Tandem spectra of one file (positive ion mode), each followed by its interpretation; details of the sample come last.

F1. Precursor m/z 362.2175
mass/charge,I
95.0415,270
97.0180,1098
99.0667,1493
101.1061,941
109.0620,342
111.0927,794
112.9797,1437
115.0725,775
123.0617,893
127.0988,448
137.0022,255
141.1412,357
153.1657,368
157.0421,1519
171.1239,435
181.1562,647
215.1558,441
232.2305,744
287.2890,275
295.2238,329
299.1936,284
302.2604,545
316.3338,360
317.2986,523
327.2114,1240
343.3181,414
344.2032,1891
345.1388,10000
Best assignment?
Ion formula C17H32NO7+; adduct and structure open. A better scan would help confirm this. Some main peaks are unassigned, so the spectrum may be mixed. Retention 49 s.

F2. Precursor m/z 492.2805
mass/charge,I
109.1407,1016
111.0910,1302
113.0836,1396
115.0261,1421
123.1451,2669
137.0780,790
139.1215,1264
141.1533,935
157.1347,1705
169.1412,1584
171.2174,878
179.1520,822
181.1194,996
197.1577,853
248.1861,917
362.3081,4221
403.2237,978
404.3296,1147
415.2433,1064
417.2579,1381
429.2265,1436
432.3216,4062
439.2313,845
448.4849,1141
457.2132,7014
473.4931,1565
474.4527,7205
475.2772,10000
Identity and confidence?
Ion formula C23H42NO10+; adduct and structure open. A better scan would help confirm this. Retention 52 s.

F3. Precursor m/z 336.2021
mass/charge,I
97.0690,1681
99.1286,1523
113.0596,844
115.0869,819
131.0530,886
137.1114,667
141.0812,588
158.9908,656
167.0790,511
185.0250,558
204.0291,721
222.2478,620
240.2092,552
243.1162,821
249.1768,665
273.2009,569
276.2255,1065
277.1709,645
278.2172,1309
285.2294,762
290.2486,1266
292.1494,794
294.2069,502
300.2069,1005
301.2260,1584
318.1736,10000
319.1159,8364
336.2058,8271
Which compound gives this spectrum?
By mass alone: 115.0869 C5H11N2O+, 113.0596 C6H9O2+. No formula scored well. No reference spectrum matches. Retention 64 s.

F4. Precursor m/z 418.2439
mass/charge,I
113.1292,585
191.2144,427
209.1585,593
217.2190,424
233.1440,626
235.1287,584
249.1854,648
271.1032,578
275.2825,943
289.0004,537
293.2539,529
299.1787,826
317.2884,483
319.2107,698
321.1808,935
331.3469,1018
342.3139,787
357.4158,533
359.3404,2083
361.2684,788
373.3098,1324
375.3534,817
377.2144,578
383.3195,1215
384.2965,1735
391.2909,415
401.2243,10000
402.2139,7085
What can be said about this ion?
Tentative composition C20H36NO8+. A better scan would help confirm this. Some main peaks are unassigned, so the spectrum may be mixed. Retention 90 s.

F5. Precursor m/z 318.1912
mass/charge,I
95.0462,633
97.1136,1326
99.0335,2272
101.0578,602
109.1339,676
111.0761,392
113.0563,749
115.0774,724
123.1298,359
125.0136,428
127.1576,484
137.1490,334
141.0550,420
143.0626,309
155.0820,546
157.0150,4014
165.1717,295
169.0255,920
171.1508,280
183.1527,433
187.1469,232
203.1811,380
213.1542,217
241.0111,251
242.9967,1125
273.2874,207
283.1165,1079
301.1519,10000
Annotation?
Ion formula C15H28NO6+; adduct and structure open. A better scan would help confirm this. Retention 95 s.

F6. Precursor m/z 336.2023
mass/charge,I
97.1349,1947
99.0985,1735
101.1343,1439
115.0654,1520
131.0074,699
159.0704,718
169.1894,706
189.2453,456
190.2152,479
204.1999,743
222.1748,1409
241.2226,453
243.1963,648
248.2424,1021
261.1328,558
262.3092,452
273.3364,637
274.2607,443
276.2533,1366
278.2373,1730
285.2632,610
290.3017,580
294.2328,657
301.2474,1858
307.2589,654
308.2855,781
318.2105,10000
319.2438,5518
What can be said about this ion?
Tentative composition C15H30NO7+. Another ion of the same compound would help confirm this. Some main peaks are unassigned, so the spectrum may be mixed. Retention 98 s.

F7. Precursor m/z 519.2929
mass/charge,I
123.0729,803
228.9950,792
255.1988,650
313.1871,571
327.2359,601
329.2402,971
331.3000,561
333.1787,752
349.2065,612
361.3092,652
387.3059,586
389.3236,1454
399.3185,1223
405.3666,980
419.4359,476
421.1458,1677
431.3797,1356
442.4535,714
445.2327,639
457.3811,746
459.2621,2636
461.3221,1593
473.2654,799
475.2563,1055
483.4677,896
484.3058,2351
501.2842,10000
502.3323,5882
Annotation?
Peaks explained: 501.2842 C27H42NaO7+, 313.1871 C13H29O8+, 228.9950 C6H6NaO8+. Tentative composition C27H44NaO8+. Retention 99 s.

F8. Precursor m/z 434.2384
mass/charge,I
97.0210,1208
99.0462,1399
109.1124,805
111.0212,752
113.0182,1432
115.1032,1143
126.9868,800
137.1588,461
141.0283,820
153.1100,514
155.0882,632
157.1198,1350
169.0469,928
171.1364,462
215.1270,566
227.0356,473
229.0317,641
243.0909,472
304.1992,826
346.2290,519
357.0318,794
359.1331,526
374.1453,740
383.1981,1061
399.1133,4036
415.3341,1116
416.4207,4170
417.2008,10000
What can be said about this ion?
Tentative composition C20H36NO9+. A better scan would help confirm this. Retention 103 s.

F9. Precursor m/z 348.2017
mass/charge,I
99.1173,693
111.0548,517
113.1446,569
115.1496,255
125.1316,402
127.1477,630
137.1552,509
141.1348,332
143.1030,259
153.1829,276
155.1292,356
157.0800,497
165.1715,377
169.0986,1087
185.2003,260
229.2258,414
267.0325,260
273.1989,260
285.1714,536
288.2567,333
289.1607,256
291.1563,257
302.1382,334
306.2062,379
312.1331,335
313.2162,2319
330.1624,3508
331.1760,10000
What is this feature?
Mass differences fit NH3 to 331.1760. Ion C16H30NO7+, likely [M+NH4]+ of C16H26O7; structure open. A better scan would help confirm this. (p = 0.75). Retention 113 s.

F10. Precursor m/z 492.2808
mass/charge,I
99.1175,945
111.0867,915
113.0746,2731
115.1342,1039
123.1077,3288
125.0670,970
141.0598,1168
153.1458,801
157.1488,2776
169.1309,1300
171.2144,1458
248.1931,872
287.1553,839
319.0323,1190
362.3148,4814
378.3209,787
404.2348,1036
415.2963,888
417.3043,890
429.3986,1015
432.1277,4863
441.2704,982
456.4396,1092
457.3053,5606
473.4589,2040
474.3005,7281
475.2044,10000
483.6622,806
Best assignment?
Ion formula C23H42NO10+; adduct and structure open. A better scan would help confirm this. Some main peaks are unassigned, so the spectrum may be mixed. Retention 123 s.

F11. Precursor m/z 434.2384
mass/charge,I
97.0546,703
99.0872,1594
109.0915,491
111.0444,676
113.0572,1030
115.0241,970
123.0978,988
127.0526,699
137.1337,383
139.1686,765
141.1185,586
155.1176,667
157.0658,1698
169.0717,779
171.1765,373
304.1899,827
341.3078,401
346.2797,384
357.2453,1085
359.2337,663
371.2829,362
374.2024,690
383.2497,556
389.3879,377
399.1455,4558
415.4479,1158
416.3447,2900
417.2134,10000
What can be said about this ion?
Tentative composition C20H36NO9+. A better scan would help confirm this. Retention 125 s.

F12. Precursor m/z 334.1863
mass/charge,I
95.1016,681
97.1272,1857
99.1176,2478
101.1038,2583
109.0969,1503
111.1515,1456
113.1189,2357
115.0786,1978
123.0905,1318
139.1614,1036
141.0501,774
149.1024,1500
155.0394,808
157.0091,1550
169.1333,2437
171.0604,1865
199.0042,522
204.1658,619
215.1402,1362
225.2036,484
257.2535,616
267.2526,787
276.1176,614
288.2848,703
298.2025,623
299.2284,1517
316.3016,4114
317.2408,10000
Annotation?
Ion formula C15H28NO7+; adduct and structure open. A better scan would help confirm this. Some main peaks are unassigned, so the spectrum may be mixed. Retention 129 s.

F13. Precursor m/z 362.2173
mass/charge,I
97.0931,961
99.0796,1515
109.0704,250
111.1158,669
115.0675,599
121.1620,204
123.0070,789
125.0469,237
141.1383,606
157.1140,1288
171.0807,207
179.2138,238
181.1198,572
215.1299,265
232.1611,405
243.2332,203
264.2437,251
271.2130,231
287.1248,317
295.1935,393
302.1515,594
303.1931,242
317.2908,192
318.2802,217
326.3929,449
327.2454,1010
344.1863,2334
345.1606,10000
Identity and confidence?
Ion formula C17H32NO7+; adduct and structure open. A better scan would help confirm this. Some main peaks are unassigned, so the spectrum may be mixed. Retention 129 s.

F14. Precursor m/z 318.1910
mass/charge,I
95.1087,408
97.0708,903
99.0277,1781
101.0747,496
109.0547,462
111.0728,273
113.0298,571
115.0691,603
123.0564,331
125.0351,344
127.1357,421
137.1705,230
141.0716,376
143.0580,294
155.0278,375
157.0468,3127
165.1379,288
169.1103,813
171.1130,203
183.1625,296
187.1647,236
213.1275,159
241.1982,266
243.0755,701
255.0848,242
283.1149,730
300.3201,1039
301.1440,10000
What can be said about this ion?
Ion formula C15H28NO6+; adduct and structure open. A better scan would help confirm this. Some main peaks are unassigned, so the spectrum may be mixed. Retention 130 s.

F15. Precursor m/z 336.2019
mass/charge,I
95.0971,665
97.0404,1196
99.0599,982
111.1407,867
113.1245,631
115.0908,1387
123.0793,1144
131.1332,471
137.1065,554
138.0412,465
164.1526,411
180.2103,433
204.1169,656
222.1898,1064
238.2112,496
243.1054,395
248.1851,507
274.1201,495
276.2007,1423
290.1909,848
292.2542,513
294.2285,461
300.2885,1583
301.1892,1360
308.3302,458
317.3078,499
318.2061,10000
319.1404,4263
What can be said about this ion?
Tentative composition C15H30NO7+. Another ion of the same compound would help confirm this. Retention 137 s.

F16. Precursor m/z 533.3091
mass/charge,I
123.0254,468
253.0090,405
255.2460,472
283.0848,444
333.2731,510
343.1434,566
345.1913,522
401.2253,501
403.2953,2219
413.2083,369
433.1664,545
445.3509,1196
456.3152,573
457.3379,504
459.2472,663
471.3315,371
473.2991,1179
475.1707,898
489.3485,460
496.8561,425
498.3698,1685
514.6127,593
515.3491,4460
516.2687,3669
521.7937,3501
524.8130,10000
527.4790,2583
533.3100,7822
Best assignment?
Tentative composition C28H46NaO8+. A better scan would help confirm this. Some main peaks are unassigned, so the spectrum may be mixed. Retention 138 s.

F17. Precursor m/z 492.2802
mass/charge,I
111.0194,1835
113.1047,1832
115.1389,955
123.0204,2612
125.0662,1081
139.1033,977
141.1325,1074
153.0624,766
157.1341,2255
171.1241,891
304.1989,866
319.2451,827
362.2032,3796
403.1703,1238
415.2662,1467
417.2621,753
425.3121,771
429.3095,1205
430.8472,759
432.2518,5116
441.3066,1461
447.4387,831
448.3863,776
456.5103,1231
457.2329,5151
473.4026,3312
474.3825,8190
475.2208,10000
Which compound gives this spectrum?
Ion formula C23H42NO10+; adduct and structure open. A better scan would help confirm this. Retention 143 s.

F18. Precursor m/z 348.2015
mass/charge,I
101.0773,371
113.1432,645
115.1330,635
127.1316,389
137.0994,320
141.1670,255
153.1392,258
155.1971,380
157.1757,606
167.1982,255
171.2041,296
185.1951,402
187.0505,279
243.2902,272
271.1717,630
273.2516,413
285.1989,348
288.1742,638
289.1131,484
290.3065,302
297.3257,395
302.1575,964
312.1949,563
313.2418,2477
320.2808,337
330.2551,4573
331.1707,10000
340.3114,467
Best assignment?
Tentative composition C16H30NO7+. A better scan would help confirm this. Retention 144 s.

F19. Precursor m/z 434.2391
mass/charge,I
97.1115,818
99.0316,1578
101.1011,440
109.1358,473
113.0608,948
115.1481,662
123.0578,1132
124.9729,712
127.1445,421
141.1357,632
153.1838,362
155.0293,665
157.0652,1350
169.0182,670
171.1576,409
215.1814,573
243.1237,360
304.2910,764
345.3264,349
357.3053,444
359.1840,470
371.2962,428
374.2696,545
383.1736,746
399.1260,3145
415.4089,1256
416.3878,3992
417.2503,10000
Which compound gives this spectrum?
Tentative composition C20H36NO9+. A better scan would help confirm this. Some main peaks are unassigned, so the spectrum may be mixed. Retention 148 s.

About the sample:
Instrument: LTQ Velos ETD
Sample: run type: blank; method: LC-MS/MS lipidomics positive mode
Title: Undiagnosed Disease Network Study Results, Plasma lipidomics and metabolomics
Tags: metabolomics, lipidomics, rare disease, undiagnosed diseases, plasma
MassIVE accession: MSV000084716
